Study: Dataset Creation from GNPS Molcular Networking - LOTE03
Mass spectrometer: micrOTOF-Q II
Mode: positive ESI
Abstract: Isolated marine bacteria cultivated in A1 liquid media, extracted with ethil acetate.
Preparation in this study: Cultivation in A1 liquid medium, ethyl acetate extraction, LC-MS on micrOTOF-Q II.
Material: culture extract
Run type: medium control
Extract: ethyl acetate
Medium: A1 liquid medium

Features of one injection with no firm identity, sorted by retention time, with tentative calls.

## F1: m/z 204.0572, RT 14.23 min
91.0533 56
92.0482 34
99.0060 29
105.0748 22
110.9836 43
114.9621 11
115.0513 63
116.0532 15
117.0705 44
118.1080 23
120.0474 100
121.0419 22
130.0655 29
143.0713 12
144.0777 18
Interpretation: Low-mass fragments fit 143.0713 C7H11O3+, 130.0655 C9H8N+, 117.0705 C9H9+.

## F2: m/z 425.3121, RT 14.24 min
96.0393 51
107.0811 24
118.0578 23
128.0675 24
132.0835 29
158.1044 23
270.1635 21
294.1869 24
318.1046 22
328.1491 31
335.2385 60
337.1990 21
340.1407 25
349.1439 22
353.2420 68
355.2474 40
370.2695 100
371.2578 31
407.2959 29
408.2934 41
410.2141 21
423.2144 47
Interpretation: Low-mass fragments fit 107.0811 C3H11N2O2+.

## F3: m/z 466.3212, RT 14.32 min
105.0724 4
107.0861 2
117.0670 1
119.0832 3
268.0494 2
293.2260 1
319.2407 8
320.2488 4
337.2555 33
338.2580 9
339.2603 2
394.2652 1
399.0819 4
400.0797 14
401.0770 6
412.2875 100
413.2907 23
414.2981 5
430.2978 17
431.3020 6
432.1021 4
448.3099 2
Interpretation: Tentatively glycocholic acid, CC(CCC(=O)NCC(=O)O)C1CCC2C3C(O)CC4CC(O)CCC4(C)C3CC(O)C12C (C26H43NO6, [M+H]+). Likely class: Steroids and steroid derivatives.
Possible structures for C26H43NO6 [M+H]+ (probability): 57% glycocholic acid, CC(CCC(=O)NCC(=O)O)C1CCC2C3C(O)CC4CC(O)CCC4(C)C3CC(O)C12C; 12% CC(CCC(=O)NCC(=O)O)C1CCC2C3(O)CCC4CC(O)CCC4(C)C3CC(O)C12C; 31% not listed
Fragment ions: 319.2407 C24H31+; 337.2555 C24H33O+; 412.2875 C26H38NO3+ (3 H2O lost); 430.2978 C26H40NO4+ (2 H2O lost)

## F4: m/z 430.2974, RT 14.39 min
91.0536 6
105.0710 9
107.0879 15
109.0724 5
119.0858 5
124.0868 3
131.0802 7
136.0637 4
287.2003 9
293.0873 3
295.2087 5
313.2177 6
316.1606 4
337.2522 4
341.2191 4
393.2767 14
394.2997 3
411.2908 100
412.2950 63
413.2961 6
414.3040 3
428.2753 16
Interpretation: The ion is C24H41NNaO4+. This ion alone may not settle the call.

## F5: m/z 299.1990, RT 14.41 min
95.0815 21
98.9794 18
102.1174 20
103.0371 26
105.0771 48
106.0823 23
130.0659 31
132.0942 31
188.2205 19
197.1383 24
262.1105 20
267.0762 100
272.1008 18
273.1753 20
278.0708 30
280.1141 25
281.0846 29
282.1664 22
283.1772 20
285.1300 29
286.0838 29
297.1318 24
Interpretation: Not annotated.

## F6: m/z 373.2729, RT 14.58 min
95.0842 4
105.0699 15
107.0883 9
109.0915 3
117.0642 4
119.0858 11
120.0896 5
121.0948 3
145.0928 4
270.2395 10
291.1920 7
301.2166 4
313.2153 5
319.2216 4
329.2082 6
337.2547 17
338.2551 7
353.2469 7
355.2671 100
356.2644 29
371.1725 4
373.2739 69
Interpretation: Low-mass fragments fit 119.0858 C9H11+, 105.0699 C8H9+.

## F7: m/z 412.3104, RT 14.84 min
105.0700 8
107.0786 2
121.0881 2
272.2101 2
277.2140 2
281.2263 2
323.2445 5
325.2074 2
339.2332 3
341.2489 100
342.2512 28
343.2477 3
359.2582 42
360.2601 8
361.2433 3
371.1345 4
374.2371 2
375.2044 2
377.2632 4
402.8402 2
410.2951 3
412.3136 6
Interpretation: Low-mass fragments fit 105.0700 C8H9+. Candidate ion formulas, none certain: C23H42NO5+ (score 0.34, explains 48%).

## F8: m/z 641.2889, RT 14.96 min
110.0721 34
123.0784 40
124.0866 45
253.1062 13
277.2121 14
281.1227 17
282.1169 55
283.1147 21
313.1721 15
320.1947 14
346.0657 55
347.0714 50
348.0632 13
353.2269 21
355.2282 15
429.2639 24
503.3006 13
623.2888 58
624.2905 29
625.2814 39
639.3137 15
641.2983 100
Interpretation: Low-mass fragments fit 124.0866 C6H10N3+.

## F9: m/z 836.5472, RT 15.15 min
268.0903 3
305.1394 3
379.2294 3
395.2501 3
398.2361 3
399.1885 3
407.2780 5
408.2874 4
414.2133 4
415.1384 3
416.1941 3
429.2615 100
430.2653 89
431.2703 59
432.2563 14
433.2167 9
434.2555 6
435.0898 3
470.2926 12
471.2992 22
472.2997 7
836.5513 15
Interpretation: Tentative composition C48H76NaO10+. What was isolated is the M+1 isotope of that ion.

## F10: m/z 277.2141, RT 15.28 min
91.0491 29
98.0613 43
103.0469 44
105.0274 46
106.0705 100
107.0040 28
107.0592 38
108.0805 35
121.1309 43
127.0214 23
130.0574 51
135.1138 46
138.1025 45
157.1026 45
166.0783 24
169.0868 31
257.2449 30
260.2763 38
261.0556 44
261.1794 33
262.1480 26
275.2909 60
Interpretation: Unknown.

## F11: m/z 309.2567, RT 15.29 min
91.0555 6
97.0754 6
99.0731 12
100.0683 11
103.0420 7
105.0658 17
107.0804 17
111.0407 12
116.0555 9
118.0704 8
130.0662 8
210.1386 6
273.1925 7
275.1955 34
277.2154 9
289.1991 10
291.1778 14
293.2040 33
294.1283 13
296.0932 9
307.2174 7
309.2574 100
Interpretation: Low-mass fragments fit 105.0658 C3H9N2O2+, 91.0555 C7H7+.

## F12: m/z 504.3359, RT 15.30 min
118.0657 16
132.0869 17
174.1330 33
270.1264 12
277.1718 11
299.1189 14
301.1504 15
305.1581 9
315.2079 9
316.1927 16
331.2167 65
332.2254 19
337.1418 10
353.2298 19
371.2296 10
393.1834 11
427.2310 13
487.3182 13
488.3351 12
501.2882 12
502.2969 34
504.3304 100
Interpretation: Low-mass fragments fit 118.0657 C8H8N+.

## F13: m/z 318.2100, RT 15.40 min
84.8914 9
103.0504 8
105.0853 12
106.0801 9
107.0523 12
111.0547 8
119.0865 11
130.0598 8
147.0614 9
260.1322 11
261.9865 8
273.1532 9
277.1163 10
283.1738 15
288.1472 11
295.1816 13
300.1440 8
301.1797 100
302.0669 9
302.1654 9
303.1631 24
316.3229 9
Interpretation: Tentative composition C19H28NO3+.
Possible structures for C19H24O3 [M+NH4]+ (probability): 26% adrenosterone, CC12CC(=O)C3C(CCC4=CC(=O)CCC43C)C1CCC2=O; 4% 2-methoxyestrone, COc1cc2c(cc1O)CCC1C2CCC2(C)C(=O)CCC12; 3% CC12CCC3C(CC=C4CC(=O)CCC43C=O)C1CCC2=O; 67% not listed
Fragment ions: 119.0865 C9H11+; 301.1797 C19H25O3+ (NH3 lost)

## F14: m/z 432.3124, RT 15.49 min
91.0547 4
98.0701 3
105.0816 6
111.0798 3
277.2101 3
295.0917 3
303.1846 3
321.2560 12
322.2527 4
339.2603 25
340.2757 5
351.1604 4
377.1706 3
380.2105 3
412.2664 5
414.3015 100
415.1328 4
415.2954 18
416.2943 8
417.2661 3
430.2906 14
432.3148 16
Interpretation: Tentative composition C26H42NO4+.
Fragment ions: 321.2560 C24H33+; 414.3015 C26H40NO3+ (H2O lost); 432.3148 C26H42NO4+ precursor

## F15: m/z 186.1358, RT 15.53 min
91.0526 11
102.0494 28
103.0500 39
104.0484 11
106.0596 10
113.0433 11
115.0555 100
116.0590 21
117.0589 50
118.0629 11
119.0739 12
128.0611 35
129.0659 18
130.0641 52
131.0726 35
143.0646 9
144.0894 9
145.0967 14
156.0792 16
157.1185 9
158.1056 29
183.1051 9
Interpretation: Low-mass fragments fit 145.0967 C6H13N2O2+.

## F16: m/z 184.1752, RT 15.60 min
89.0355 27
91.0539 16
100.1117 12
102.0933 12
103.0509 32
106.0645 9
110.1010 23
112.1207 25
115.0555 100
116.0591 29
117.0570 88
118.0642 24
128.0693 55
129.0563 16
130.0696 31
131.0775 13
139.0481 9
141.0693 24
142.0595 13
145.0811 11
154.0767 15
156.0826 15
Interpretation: No confident match or formula.

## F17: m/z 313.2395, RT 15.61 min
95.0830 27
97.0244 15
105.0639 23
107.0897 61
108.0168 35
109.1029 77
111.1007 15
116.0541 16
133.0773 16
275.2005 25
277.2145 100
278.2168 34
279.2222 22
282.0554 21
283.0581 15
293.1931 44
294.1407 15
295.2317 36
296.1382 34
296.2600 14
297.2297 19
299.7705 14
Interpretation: The ion is C18H33O4+. Much of the strong signal is not assigned to this ion.

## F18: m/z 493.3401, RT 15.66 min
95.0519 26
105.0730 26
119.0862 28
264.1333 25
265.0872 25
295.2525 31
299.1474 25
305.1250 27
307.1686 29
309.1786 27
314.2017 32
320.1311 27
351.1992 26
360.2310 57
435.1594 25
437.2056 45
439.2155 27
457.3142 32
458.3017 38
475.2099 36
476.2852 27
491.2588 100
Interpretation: Neutral losses: H2O + NH3 to 458.3017, 2 H2O to 457.3142. Low-mass fragments fit 119.0862 C9H11+.

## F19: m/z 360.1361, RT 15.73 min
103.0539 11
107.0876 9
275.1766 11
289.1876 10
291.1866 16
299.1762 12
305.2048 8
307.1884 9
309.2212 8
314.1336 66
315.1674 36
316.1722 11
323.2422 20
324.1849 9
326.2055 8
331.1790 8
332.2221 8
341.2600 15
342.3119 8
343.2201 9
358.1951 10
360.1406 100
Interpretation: Low-mass fragments fit 103.0539 C8H7+.

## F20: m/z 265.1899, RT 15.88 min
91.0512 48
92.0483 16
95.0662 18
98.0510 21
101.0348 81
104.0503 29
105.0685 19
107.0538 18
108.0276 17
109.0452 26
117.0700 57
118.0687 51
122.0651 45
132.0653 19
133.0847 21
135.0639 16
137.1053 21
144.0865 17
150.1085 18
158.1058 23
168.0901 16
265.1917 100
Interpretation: Low-mass fragments fit 117.0700 C9H9+, 104.0503 C7H6N+.

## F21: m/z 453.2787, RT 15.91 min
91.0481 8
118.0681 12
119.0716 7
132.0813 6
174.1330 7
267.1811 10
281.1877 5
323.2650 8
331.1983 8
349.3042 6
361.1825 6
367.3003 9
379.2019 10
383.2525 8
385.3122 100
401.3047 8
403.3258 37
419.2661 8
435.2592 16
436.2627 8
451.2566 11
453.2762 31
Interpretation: Tentative composition C27H37N2O4+. Much of the strong signal is not assigned to this ion.

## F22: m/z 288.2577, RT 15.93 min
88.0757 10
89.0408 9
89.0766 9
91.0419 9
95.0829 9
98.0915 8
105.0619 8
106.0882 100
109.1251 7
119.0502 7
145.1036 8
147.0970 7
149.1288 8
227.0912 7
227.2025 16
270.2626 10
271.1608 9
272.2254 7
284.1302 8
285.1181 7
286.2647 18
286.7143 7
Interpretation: Tentative composition C16H34NO3+.
